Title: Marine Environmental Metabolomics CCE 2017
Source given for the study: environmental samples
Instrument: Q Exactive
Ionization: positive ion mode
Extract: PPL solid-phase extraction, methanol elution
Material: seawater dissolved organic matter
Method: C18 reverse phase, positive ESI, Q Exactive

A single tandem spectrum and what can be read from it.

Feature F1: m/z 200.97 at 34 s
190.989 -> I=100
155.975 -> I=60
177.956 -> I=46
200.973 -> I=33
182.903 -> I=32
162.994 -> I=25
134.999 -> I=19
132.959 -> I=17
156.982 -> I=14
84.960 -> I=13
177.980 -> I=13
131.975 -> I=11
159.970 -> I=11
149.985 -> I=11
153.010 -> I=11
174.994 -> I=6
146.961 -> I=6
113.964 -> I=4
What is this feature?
Likely inorganic or metal-containing ion.
